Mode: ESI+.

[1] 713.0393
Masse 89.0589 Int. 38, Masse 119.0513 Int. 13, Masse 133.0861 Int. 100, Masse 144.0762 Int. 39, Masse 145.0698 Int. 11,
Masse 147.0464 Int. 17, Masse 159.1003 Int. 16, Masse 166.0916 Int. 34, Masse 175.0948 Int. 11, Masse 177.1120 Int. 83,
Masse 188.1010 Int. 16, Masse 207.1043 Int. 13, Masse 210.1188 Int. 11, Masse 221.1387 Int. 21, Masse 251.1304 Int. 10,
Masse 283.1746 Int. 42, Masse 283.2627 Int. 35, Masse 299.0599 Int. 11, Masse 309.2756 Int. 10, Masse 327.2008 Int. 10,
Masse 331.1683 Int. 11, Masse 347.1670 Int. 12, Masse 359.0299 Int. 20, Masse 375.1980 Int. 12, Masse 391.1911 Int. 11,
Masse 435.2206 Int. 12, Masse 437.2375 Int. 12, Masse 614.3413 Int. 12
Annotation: Low-mass fragments fit 144.0762 C5H10N3O2+, 89.0589 C4H9O2+. Possible markers: 89.0589 (polyethylene glycol unit). No formula scored well. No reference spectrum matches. RT = 470 s

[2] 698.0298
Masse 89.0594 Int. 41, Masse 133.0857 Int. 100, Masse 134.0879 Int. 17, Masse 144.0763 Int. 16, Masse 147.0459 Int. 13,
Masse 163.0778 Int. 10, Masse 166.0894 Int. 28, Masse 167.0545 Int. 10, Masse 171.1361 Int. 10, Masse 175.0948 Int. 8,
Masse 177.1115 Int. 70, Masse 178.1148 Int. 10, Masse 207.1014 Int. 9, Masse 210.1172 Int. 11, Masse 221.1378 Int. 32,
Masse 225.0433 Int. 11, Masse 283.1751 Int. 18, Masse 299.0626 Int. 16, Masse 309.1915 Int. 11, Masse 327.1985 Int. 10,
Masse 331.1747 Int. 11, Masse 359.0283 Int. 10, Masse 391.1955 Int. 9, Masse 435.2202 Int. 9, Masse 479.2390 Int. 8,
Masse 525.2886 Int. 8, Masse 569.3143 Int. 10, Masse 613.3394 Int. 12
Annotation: Low-mass fragments fit 144.0763 C5H10N3O2+, 89.0594 C4H9O2+. Possible markers: 89.0594 (polyethylene glycol unit). No formula scored well. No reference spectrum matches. RT = 471 s

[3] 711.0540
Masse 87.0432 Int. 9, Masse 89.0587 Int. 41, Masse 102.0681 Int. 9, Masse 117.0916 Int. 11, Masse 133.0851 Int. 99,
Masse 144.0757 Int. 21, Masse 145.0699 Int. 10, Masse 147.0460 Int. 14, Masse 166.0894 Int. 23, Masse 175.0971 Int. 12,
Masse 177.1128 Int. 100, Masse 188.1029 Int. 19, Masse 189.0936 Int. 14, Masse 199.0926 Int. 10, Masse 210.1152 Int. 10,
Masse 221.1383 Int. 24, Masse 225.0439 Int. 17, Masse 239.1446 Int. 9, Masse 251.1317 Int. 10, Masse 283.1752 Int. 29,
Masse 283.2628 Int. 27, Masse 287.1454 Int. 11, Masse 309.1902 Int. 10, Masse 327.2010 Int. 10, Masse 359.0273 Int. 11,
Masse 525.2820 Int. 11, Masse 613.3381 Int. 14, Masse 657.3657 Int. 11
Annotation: Low-mass fragments fit 117.0916 C6H13O2+, 87.0432 C4H7O2+. No formula scored well. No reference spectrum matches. RT = 469 s

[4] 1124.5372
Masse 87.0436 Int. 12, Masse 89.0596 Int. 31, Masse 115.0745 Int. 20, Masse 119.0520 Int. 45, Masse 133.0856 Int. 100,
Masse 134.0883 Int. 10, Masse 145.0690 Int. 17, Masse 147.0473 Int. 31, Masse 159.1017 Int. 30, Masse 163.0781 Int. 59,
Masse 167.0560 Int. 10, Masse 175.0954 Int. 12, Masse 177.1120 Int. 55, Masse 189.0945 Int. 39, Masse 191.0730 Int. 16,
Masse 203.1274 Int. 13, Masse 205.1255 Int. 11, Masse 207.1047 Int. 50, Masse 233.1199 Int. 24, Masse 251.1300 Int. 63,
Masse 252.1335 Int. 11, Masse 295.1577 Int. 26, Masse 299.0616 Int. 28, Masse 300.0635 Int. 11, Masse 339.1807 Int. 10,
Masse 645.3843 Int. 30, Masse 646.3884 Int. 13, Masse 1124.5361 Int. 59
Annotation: Low-mass fragments fit 89.0596 C4H9O2+, 87.0436 C4H7O2+. Possible markers: 89.0596 (polyethylene glycol unit). No formula scored well. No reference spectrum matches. RT = 466 s

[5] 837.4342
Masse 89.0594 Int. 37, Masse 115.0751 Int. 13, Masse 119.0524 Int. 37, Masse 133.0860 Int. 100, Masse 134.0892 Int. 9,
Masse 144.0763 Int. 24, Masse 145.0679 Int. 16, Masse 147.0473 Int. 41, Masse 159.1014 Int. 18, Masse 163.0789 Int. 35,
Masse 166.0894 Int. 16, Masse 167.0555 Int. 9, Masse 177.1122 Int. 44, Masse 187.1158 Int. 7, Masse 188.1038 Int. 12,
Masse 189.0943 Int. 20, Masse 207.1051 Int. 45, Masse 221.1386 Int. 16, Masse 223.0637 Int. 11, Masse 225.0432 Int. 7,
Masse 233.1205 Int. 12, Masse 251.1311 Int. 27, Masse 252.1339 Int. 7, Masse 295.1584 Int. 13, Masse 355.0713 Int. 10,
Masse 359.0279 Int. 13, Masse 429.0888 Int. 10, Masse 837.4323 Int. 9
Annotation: Low-mass fragments fit 144.0763 C5H10N3O2+, 89.0594 C4H9O2+. Possible markers: 89.0594 (polyethylene glycol unit). No formula scored well. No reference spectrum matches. RT = 480 s

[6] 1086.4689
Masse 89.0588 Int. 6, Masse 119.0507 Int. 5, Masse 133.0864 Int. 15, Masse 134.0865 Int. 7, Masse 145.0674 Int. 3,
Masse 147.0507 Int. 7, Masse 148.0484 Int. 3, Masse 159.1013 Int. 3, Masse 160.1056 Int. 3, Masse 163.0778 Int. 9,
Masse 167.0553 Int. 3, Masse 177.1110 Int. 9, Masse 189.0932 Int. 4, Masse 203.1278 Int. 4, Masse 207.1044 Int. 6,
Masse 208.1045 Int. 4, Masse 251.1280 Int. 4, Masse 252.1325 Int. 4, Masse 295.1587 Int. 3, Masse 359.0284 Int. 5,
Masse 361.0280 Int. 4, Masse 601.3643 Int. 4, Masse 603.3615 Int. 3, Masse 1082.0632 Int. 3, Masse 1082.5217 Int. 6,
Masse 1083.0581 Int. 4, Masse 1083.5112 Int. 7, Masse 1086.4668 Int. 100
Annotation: Low-mass fragments fit 89.0588 C4H9O2+. Possible markers: 89.0588 (polyethylene glycol unit). No formula scored well. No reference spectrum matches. RT = 468 s

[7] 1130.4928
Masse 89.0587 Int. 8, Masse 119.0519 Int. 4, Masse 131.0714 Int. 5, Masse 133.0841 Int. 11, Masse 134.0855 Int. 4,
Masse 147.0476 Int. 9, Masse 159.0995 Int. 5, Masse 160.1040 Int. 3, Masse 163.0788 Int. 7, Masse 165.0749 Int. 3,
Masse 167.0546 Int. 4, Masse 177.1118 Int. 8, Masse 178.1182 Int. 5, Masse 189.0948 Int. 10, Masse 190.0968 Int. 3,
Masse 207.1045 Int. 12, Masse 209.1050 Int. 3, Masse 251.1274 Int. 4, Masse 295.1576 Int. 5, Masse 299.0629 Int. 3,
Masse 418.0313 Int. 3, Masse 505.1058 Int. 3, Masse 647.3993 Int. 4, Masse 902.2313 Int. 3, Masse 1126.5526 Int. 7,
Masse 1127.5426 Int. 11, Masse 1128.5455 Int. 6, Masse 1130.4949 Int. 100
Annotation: Low-mass fragments fit 131.0714 C6H11O3+, 89.0587 C4H9O2+. Possible markers: 89.0587 (polyethylene glycol unit). No formula scored well. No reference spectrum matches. RT = 467 s

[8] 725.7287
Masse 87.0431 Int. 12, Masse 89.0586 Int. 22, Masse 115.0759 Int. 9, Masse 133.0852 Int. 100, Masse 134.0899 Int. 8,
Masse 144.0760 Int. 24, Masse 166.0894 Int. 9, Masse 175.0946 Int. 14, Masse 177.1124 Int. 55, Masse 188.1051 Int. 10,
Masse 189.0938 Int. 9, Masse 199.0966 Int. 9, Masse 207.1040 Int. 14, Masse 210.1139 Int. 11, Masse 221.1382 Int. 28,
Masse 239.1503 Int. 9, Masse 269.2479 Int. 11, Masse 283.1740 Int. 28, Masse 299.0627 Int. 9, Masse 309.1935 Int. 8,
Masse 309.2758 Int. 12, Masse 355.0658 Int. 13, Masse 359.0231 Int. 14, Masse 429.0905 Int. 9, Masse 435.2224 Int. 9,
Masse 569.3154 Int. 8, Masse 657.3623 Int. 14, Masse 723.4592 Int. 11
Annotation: Low-mass fragments fit 144.0760 C5H10N3O2+, 115.0759 C6H11O2+, 87.0431 C4H7O2+. No formula scored well. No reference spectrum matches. RT = 468 s

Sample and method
Species: Homo sapiens
Instrument: maXis
Side: Right
Clinical group: transplant recipients, chronic illness
Time: lab visit
Extract: methanol 100%
Treatment: immunosuppressant therapy after organ transplant
Material: hand skin swab
Method: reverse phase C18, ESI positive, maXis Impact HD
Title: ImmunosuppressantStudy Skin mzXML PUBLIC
